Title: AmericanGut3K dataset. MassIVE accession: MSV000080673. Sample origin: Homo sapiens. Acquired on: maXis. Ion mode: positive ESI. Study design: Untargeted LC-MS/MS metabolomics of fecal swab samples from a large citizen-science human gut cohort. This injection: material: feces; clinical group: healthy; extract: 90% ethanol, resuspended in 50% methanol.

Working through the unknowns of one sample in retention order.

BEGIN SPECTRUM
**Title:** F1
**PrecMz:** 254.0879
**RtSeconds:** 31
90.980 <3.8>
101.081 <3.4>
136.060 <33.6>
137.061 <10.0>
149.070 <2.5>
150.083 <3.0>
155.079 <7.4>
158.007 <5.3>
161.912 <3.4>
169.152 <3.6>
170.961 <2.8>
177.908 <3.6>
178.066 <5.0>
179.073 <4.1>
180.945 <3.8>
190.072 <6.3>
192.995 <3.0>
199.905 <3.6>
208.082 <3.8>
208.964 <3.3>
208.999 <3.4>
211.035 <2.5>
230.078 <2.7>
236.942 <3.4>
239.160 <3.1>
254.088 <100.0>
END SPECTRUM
Best ion formula, uncertain: C9H12N5O4+. Class: Imidazopyrimidines.
Assigned peaks: 254.088 precursor | 208.082 C8H10N5O2+ | 190.072 C8H8N5O+ | 149.070 C8H9N2O+

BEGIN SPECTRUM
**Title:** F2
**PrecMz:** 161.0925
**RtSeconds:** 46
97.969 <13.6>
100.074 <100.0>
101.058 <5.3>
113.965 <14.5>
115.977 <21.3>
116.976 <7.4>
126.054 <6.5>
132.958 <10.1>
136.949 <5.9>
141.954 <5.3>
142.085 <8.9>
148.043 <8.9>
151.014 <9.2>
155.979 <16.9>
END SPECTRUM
Tentatively N-carbamoyl-valine, CC(C)C(NC(N)=O)C(=O)O (C6H12N2O3, [M+H]+). This scan alone may not settle the call.
Structure candidates for C6H12N2O3 [M+H]+, most likely first: N-carbamoyl-valine, CC(C)C(NC(N)=O)C(=O)O, p=0.58 | other, p=0.42
Assigned peaks: 126.054 C6H8NO2+ | 101.058 C5H9O2+ | 100.074 C5H10NO+

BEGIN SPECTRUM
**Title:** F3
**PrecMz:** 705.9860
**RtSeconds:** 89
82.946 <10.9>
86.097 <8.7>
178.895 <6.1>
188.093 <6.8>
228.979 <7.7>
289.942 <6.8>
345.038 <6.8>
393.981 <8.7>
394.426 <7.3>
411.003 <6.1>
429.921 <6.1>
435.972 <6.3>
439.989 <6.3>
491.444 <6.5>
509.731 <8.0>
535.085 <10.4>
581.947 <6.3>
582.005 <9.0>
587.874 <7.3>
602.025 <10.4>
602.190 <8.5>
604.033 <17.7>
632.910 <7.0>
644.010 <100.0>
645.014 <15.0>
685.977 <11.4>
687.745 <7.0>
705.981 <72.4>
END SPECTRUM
Neutral losses: HF to 685.977. Low-mass fragments fit 86.097 C5H12N+. No confident formula. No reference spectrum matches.

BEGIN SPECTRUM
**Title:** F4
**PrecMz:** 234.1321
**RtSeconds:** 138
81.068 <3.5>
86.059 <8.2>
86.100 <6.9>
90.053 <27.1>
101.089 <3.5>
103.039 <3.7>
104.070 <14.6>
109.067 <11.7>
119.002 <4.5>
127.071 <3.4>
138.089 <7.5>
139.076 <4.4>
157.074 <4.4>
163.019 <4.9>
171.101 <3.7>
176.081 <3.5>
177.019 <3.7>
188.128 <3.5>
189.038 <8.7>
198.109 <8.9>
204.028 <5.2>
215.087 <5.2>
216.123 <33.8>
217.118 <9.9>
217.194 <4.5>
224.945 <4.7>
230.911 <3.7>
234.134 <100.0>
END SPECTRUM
The ion is C10H20NO5+.

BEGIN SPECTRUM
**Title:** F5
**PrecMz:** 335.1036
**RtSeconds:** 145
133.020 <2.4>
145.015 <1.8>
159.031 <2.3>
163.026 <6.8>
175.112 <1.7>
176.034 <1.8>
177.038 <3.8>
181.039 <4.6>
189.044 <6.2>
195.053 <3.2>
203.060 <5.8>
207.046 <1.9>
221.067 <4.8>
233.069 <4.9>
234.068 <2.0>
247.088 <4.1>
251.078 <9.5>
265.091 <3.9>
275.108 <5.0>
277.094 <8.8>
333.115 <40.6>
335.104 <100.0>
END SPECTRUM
Neutral losses: C5H8O4 to 203.060, C6H10O4 to 189.044. No confident formula. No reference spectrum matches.

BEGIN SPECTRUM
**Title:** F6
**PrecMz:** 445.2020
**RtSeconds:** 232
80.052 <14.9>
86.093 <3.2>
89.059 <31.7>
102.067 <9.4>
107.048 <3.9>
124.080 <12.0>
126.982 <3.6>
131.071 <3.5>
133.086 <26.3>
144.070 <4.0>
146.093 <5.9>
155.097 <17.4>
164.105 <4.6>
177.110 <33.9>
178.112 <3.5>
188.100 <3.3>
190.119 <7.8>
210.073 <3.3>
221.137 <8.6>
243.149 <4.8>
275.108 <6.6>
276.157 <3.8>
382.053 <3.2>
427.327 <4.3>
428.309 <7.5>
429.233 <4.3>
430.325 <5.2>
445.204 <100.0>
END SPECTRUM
Low-mass fragments fit 89.059 C4H9O2+. Often a marker: 89.059 (polyethylene glycol unit); isomers are possible. No confident formula. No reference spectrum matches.

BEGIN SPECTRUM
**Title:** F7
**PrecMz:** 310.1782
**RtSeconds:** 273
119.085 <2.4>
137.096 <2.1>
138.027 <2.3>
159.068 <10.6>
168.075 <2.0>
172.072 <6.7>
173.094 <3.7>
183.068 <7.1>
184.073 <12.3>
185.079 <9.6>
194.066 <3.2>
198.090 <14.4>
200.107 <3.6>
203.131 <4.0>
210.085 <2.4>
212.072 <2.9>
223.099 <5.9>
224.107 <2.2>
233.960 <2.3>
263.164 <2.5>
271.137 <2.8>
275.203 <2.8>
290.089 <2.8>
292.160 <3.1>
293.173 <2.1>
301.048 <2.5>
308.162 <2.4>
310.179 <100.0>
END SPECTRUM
Ranked ion formulas (unconfirmed): C20H24NO2+ (55% of fragment height). Under C20H24NO2+: main product ions: 224.107 C15H14NO+, 200.107 C13H14NO+, 198.090 C13H12NO+, 184.073 C12H10NO+, 173.094 C12H13O+, 137.096 C9H13O+, 119.085 C9H11+. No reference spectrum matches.

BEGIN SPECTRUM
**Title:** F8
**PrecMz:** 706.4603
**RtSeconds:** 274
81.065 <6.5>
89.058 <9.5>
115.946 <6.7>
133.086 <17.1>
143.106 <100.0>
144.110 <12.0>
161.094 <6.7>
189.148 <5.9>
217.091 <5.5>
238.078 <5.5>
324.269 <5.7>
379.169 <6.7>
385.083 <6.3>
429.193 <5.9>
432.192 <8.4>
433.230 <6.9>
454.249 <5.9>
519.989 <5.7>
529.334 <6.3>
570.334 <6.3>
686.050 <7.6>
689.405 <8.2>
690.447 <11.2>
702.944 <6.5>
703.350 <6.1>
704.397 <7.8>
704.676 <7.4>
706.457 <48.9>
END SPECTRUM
Best ion formula, uncertain: C32H68NO15+. This scan alone may not settle the call.
Assigned peaks: 706.457 precursor | 324.269 C23H34N+ | 189.148 C10H21O3+ | 161.094 C11H13O+ | 143.106 C8H15O2+ | 133.086 C6H13O3+ | 89.058 C4H9O2+

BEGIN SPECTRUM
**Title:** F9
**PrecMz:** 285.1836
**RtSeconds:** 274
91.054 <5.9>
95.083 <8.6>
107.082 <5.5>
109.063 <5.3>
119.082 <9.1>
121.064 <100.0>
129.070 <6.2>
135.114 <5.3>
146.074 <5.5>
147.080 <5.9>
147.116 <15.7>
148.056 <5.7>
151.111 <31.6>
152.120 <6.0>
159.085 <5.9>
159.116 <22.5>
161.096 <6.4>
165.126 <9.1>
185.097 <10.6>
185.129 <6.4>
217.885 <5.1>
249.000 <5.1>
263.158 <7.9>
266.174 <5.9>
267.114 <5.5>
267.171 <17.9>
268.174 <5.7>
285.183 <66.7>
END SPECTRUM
Likely Androsta-1,4-Dien-3,17-Dione, CC12C=CC(=O)C=C1CCC1C2CCC2(C)C(=O)CCC12 or a close isomer (C19H24O2, [M+H]+). Class: Steroids and steroid derivatives.
Structure candidates, most likely first: Androsta-1,4-Dien-3,17-Dione, CC12C=CC(=O)C=C1CCC1C2CCC2(C)C(=O)CCC12 as [M+H]+, p=0.35 | CC12CCC3C(CCC4=CC(=O)C=CC43C)C1CC(=O)C2 as [M+H]+, p=0.17 | CC12C=CC(=O)C=C1CCC1C2CCC2(C)C(O)CCC12O as [M+H-H2O]+, p=0.09 | CC12C=CC(=O)C=C1CCC1C2CCC2(C)C(O)=CCC12 as [M+H]+, p=0.08 | other, p=0.31
Assigned peaks: 285.183 precursor | 267.171 C19H23O+ | 185.129 C14H17+ | 165.126 C11H17O+ | 161.096 C11H13O+ | 159.116 C12H15+ | 151.111 C10H15O+ | 147.116 C11H15+ | 147.080 C10H11O+ | 129.070 C10H9+ | 121.064 C8H9O+ | 109.063 C7H9O+ | 91.054 C7H7+

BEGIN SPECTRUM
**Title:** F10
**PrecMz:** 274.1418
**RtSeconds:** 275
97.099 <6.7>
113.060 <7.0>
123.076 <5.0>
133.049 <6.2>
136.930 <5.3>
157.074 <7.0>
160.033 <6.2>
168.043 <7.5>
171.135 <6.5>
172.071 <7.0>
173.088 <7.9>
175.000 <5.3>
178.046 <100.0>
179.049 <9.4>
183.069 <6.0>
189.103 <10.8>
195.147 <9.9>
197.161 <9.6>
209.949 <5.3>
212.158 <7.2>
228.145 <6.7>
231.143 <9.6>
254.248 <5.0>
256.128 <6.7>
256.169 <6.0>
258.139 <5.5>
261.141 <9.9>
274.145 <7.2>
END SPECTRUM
The ion is C16H20NO3+. This scan alone may not settle the call. Much of the strong signal is not assigned to this ion.

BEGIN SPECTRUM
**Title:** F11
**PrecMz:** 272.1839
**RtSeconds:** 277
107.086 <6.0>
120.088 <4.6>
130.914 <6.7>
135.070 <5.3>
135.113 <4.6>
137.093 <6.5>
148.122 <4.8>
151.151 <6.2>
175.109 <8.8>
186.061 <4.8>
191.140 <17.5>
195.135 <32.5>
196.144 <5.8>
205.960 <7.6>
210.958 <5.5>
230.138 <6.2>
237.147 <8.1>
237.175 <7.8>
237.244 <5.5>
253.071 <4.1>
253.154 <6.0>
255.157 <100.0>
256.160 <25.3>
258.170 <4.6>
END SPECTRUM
Neutral losses: NH3 to 255.157. Ranked ion formulas (unconfirmed): C14H26NO4+ (47% of fragment height). Under C14H26NO4+: peaks explained: 258.170 C13H24NO4+, 255.157 C14H23O4+, 237.147 C14H21O3+, 230.138 C11H20NO4+, 195.135 C12H19O2+, 191.140 C13H19O+, 175.109 C12H15O+. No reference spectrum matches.

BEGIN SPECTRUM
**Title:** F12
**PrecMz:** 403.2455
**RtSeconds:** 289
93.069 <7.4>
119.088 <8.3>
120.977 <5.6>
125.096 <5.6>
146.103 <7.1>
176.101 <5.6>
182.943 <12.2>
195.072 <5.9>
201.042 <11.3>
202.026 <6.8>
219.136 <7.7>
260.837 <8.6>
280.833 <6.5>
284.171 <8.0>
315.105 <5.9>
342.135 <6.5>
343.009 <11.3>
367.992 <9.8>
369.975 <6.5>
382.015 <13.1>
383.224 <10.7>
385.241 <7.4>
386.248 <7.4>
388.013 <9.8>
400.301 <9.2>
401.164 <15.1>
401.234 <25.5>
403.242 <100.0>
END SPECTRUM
Best ion formula, uncertain: C24H35O5+. Another ion of the same compound would help confirm this.

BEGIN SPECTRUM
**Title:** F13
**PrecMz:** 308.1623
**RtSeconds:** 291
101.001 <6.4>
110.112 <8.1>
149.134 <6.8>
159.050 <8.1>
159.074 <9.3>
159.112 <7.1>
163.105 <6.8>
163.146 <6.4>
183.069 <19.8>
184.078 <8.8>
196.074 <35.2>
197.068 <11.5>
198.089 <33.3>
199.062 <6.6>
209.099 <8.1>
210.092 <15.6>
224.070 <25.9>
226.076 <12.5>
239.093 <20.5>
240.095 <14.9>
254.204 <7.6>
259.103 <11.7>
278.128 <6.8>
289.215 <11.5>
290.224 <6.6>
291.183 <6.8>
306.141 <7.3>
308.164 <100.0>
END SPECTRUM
Best ion formula, uncertain: C20H22NO2+.

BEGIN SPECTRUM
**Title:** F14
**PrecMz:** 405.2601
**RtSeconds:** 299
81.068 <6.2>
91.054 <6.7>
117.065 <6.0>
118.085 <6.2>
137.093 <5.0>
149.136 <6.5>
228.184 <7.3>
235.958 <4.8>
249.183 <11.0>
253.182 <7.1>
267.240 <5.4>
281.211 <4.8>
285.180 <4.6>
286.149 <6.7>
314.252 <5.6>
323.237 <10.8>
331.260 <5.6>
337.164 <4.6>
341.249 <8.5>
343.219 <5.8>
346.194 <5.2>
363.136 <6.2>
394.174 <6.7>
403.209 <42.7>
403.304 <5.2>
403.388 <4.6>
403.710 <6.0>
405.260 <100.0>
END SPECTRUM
Best ion formula, uncertain: C24H37O5+. This scan alone may not settle the call.

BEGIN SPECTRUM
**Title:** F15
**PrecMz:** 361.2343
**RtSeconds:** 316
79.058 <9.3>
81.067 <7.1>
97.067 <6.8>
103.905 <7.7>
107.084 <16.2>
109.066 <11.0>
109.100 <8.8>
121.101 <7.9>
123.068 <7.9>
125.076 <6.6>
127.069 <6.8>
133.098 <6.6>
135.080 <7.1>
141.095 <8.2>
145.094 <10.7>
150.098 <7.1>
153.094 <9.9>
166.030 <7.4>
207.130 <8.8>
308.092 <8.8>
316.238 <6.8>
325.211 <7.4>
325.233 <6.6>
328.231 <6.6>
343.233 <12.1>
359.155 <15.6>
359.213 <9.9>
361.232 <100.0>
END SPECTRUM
Best ion formula, uncertain: C20H34NaO4+. Another ion of the same compound would help confirm this.

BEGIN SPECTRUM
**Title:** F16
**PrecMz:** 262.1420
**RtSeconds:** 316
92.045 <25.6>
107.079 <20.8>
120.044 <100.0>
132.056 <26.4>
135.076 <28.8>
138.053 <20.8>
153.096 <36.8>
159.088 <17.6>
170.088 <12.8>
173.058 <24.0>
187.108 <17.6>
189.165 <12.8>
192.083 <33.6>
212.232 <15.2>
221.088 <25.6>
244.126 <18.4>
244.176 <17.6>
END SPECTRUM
Best ion formula, uncertain: C15H20NO3+.

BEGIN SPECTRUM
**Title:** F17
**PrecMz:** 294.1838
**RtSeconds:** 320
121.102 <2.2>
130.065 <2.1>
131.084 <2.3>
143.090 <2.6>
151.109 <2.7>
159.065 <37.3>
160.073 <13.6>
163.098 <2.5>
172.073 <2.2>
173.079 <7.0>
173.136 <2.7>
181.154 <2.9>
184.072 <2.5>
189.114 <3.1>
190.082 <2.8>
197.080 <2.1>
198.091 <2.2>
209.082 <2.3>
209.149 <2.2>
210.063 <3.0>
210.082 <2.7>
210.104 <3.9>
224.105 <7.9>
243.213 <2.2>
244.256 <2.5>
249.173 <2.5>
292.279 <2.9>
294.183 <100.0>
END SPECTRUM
Best ion formula, uncertain: C20H24NO+.

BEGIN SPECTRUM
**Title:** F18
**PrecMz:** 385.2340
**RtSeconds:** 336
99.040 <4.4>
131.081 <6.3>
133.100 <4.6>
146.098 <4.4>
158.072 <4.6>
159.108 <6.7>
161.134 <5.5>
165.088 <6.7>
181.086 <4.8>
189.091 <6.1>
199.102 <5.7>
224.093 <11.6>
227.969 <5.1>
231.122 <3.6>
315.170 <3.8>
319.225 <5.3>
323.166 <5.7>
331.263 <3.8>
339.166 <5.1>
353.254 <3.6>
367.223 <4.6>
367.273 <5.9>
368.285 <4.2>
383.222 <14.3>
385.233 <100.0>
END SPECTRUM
Neutral losses: H2O to 367.223. Low-mass fragments fit 133.100 C10H13+. No confident formula. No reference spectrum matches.

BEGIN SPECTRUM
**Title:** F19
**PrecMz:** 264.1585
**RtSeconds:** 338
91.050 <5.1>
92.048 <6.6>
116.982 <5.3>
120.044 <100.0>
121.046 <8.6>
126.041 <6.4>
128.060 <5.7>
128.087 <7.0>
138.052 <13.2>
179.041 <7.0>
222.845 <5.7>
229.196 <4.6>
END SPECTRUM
Ranked ion formulas (unconfirmed): C15H22NO3+ (28% of fragment height). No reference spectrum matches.
